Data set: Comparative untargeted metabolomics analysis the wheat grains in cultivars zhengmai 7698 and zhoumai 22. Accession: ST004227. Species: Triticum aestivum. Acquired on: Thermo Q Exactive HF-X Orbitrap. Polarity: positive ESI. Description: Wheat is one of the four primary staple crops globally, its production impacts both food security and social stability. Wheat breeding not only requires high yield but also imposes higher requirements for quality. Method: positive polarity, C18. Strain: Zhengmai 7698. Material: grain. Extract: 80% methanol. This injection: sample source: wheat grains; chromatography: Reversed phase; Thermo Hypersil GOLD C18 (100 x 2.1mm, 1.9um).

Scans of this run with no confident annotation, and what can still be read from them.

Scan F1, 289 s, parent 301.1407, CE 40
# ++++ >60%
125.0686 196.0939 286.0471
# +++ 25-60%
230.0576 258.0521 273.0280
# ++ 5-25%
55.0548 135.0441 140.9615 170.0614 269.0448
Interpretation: Ion formula C16H22NaO4+; adduct and structure open. Another ion of the same compound would help confirm this. The spectrum may be mixed.

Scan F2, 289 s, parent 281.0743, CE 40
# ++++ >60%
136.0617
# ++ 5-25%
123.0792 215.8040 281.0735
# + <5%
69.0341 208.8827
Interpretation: Reads as inorganic or metal-containing ion. A better scan would help confirm this.

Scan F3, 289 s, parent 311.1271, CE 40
# ++++ >60%
181.0642 [C5H13N2O3S+]
# +++ 25-60%
134.0270 [C4H8NO2S+] 293.1160 [C11H21N2O5S+ (loss of H2O)]
# ++ 5-25%
84.0447 [C4H6NO+] 90.0550 [C3H8NO2+] 92.0167 [C2H6NOS+] 100.0758 [C5H10NO+] 110.0273 [C2H8NO2S+] 136.0755 [C8H10NO+] 149.0203 [C3H5N2O5+] 152.0383 [C4H10NO3S+] 157.1094 163.0541 [C5H11N2O2S+] 180.0880 [C6H14NO5+] 182.0822 [C9H12NO3+] 185.0418 203.0527 209.9620 213.0372 300.9483 300.9815
# + <5%
70.0657 [C4H8N+] 121.0650 [C8H9O+]
Interpretation: Likely formula C11H22N2O6S ([M+H]+, ion C11H23N2O6S+). The spectrum may be mixed.
Ranked candidates for C11H22N2O6S [M+H]+: CC(C)(CO)C(O)C(=O)NCCC(=O)NCCS(=O)O (in silico) (22%) | none of these (78%)

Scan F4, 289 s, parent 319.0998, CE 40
# ++++ >60%
319.0998 [C11H20NaO9+ (precursor)]
# ++ 5-25%
157.0471 [C5H10NaO4+] 188.0544 273.0947 [C10H18NaO7+ (loss of CH2O2)]
# + <5%
69.0337 [C4H5O+] 70.0656 85.0287 [C4H5O2+] 101.0053 130.0652 142.9390 158.9764 159.0921 170.0600 174.0389 174.9690 185.0260 185.0431 [C6H10NaO5+] 203.0526 [C6H12NaO6+] 218.0700 218.8690 219.8745 234.9888 257.1014 [C10H18NaO6+ (loss of CH2O3)] 300.9715 302.1128
Interpretation: Likely formula C11H20O9 ([M+Na]+, ion C11H20NaO9+). A better scan would help confirm this.
Ranked candidates for C11H20O9 [M+Na]+: O=C(O)C(O)CCCOC1OC(CO)C(O)C(O)C1O (21%) | CC(=O)OCC(CO)OC1OC(CO)C(O)C(O)C1O (3%) | none of these (76%)

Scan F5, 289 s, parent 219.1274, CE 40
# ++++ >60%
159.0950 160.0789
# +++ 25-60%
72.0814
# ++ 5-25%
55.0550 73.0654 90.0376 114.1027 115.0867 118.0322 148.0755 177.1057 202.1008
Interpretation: Precursor loses NH3 to 202.1008. Ranked ion formulas (unconfirmed): C8H19N4OS+ (85% of fragment height). Top candidate: [M+H]+ of C8H18N4OS. If C8H19N4OS+: main product ions: 202.1008 C8H16N3OS+, 177.1057 C7H17N2OS+, 160.0789 C7H14NOS+, 159.0950 C7H15N2S+, 118.0322 C4H8NOS+, 115.0867 C5H11N2O+, 114.1027 C5H12N3+, 90.0376 C3H8NS+, 73.0654 C4H9O+, 72.0814 C4H10N+, 55.0550 C4H7+.

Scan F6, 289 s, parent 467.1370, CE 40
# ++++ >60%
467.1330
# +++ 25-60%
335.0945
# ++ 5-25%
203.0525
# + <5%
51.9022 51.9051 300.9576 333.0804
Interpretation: Precursor loses C5H8O4 to 335.0945.

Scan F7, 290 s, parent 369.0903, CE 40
# ++++ >60%
369.0904 [C13H18N2NaO9+ (precursor)]
# +++ 25-60%
237.0481 [C8H10N2NaO5+]
# ++ 5-25%
166.9823 [C3H3O8+] 191.0433 [C7H8N2NaO3+] 196.9946 219.0386 [C8H8N2NaO4+] 242.9987 [C6H6NNaO8+•] 266.9976 300.9720
# + <5%
70.0657 [C4H8N+] 72.8982 152.9668 [C2HO8+] 177.0548 [C10H9O3+] 206.9779 [C5H3O9+] 208.9941 [C5H5O9+] 224.9857 238.0522 278.9948 285.0097 293.0136 300.9381 321.0119 337.1018 351.0229
Interpretation: Likely formula C13H18N2O9 ([M+Na]+, ion C13H18N2NaO9+).

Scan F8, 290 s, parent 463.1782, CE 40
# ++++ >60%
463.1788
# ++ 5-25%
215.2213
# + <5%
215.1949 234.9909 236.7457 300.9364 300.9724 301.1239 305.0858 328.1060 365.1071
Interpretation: Tentative composition C18H32NaO12+.
